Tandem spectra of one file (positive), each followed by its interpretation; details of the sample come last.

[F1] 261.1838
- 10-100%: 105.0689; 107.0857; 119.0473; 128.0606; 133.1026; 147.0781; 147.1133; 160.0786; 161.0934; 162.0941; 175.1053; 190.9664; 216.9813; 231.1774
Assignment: Ion C17H25O2+, likely [M+H]+ of C17H24O2; structure open. Some main peaks are unassigned, so the spectrum may be mixed. Retention 13.8 min.

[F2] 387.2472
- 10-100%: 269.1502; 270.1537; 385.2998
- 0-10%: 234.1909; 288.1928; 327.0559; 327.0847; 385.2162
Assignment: Formula candidates: C19H35N2O6+ 0.12. Retention 10.2 min.

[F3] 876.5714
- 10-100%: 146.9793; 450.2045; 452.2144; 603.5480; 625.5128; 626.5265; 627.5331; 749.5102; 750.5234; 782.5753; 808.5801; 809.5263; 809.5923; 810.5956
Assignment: Tentative composition C47H84NNaO10P+. Another ion of the same compound would help confirm this. Retention 12.2 min.

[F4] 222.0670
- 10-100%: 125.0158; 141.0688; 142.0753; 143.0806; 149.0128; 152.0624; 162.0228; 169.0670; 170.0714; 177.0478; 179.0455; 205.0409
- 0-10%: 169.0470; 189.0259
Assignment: Losses from the precursor: NH3 to 205.0409. Fragments with one fitting formula: 141.0688 C11H9+. Retention 10.1 min.

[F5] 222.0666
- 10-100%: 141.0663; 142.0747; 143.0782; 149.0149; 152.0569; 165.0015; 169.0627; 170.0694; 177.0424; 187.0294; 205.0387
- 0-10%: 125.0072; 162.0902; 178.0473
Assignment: Tentative composition C12H13ClNO+. This scan alone may not settle the call. Some main peaks are unassigned, so the spectrum may be mixed. Retention 10.6 min.

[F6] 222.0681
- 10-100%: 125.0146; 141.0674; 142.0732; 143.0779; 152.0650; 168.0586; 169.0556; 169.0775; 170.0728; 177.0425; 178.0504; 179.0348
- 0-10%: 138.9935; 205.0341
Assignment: Tentative composition C12H13ClNO+. This spectrum alone may not be enough to confirm it. Some main peaks are unassigned, so the spectrum may be mixed. Retention 9.2 min.

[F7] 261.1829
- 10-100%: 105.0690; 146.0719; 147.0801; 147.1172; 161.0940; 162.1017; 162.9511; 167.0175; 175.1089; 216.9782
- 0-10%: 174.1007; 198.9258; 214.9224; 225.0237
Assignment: Tentative composition C17H25O2+. Retention 13.3 min.
Assigned peaks: 105.0690 = C8H9+ (loss of C9H16O2) | 147.0801 = C10H11O+ (loss of C7H14O) | 161.0940 = C11H13O+ (loss of C6H12O)

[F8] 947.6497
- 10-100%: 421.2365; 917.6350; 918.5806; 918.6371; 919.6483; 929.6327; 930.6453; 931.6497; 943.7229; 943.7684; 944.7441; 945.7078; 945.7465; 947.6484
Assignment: Losses from the precursor: H2O to 929.6327, CO to 919.6483, CH2O to 917.6350. Retention 10.8 min.

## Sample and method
Source given for the study: animalia
Instrument: maXis
Preparation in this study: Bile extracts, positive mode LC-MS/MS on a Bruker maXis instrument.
Material: bile
Method: positive mode LC-MS/MS, maXis
Dataset: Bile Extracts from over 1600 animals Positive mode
